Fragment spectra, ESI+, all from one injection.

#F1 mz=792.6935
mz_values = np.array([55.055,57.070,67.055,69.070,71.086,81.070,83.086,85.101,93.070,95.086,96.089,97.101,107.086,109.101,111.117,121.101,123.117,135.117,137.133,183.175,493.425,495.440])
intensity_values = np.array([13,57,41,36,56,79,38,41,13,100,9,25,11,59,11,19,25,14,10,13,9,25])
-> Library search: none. No confident formula. Small ions: 137.133 C10H17+, 135.117 C10H15+, 123.117 C9H15+, 121.101 C9H13+, 111.117 C8H15+, 109.101 C8H13+, 107.086 C8H11+, 97.101 C7H13+, 95.086 C7H11+, 93.070 C7H9+, 85.101 C6H13+, 83.086 C6H11+, 81.070 C6H9+, 71.086 C5H11+, 69.070 C5H9+, 67.055 C5H7+, 57.070 C4H9+. Observed at 7.9 min.

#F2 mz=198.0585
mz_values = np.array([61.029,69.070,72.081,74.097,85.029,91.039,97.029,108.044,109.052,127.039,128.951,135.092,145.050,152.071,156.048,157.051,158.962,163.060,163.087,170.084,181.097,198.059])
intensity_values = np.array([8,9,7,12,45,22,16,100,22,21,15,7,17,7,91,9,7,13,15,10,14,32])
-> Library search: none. Ranked ion formulas (unconfirmed): C9H12NO2S+ (score 0.71, explains 57%). Top candidate: [M+H]+ of C9H11NO2S. If C9H12NO2S+: fragment formulas: 156.048 C7H10NOS+, 152.071 C8H10NO2+, 108.044 C6H6NO+, 97.029 C5H5O2+, 85.029 C4H5O2+, 69.070 C5H9+, 61.029 C2H5O2+. Precursor loses C2H2O to 156.048. Observed at 1.2 min.

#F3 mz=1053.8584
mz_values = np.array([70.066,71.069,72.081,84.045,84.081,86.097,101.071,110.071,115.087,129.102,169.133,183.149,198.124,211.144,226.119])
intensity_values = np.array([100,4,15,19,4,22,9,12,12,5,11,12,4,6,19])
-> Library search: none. No confident formula. Small ions: 169.133 C9H17N2O+, 129.102 C6H13N2O+, 115.087 C5H11N2O+, 110.071 C5H8N3+, 101.071 C4H9N2O+, 86.097 C5H12N+, 84.045 C4H6NO+, 72.081 C4H10N+, 70.066 C4H8N+. Commonly read as 86.097 (leucine or isoleucine immonium), 84.045 (glutamate or glutamine fragment), 70.066 (proline immonium), though other structures fit. Observed at 4.2 min.

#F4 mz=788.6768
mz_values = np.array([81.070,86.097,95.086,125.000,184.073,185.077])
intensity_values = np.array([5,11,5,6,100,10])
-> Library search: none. No confident formula. Small ions: 95.086 C7H11+, 86.097 C5H12N+. Observed at 6.5 min.

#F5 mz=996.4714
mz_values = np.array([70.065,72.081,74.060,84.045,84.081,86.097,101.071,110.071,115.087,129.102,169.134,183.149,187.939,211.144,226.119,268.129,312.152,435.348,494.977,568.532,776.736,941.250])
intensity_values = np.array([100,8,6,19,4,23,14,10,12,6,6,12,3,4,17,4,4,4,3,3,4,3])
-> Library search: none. No confident formula. Small ions: 169.134 C9H17N2O+, 129.102 C6H13N2O+, 115.087 C5H11N2O+, 110.071 C5H8N3+, 101.071 C4H9N2O+, 86.097 C5H12N+, 84.045 C4H6NO+, 74.060 C3H8NO+, 72.081 C4H10N+, 70.065 C4H8N+. Commonly read as 86.097 (leucine or isoleucine immonium), 84.045 (glutamate or glutamine fragment), 70.065 (proline immonium), though other structures fit. Observed at 4.2 min.

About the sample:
Source: Homo sapiens
Mass spectrometer: Q Exactive
Run details: material: human milk
